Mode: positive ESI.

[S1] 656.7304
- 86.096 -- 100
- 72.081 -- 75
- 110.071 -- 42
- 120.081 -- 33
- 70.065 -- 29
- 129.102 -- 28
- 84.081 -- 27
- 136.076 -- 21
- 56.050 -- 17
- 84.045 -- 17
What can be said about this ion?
By mass alone: 136.076 C8H10NO+, 129.102 C6H13N2O+, 120.081 C8H10N+, 110.071 C5H8N3+, 86.096 C5H12N+, 84.081 C5H10N+, 84.045 C4H6NO+, 72.081 C4H10N+, 70.065 C4H8N+, 56.050 C3H6N+. Commonly read as 136.076 (tyrosine immonium), 120.081 (phenylalanine immonium), 110.071 (histidine immonium), though other structures fit. No confident formula. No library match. RT 4.6 min.

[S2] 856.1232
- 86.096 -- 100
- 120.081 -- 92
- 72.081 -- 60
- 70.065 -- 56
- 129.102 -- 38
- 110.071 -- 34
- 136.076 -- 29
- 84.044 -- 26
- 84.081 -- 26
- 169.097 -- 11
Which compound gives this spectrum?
By mass alone: 169.097 C8H13N2O2+, 136.076 C8H10NO+, 129.102 C6H13N2O+, 120.081 C8H10N+, 110.071 C5H8N3+, 86.096 C5H12N+, 84.081 C5H10N+, 84.044 C4H6NO+, 72.081 C4H10N+, 70.065 C4H8N+. Commonly read as 136.076 (tyrosine immonium), 120.081 (phenylalanine immonium), 110.071 (histidine immonium), though other structures fit. No confident formula. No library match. RT 4.7 min.

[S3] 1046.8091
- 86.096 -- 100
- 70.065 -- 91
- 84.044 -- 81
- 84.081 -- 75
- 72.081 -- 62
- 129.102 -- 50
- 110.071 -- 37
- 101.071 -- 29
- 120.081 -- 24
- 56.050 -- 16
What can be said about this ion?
By mass alone: 129.102 C6H13N2O+, 120.081 C8H10N+, 110.071 C5H8N3+, 101.071 C4H9N2O+, 86.096 C5H12N+, 84.081 C5H10N+, 84.044 C4H6NO+, 72.081 C4H10N+, 70.065 C4H8N+, 56.050 C3H6N+. Commonly read as 120.081 (phenylalanine immonium), 110.071 (histidine immonium), 86.096 (leucine or isoleucine immonium), though other structures fit. No confident formula. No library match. RT 5.3 min.

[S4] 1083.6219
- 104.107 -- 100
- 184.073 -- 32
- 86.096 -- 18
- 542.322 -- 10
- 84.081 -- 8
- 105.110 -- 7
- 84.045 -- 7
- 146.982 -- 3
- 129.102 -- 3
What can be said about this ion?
By mass alone: 104.107 C5H14NO+, 86.096 C5H12N+, 84.081 C5H10N+, 84.045 C4H6NO+. Commonly read as 104.107 (choline), though other structures fit. No confident formula. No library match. RT 5.8 min.

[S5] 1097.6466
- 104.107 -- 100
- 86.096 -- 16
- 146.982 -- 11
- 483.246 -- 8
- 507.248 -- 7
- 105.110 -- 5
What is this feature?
By mass alone: 104.107 C5H14NO+, 86.096 C5H12N+. Commonly read as 104.107 (choline), 86.096 (leucine or isoleucine immonium), though other structures fit. No confident formula. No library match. RT 6.1 min.

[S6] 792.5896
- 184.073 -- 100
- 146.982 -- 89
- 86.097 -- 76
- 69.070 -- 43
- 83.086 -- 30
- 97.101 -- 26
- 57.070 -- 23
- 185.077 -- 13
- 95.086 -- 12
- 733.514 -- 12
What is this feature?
Likely the lipid PC O-38:6 (C46H82NO7P, [M+H]+). RT 7.9 min.
Peak formulas, by exact mass: m/z 733.514 C43H74O7P+ (C3H9N lost); m/z 184.073 C5H15NO4P+; m/z 97.101 C7H13+; m/z 95.086 C7H11+; m/z 86.097 C5H12N+; m/z 83.086 C6H11+; m/z 69.070 C5H9+; m/z 57.070 C4H9+

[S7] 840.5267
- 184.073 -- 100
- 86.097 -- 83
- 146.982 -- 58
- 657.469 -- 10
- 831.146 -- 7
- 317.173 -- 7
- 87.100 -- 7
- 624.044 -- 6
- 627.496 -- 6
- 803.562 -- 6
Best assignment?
By mass alone: 86.097 C5H12N+. No confident formula. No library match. RT 8.4 min.
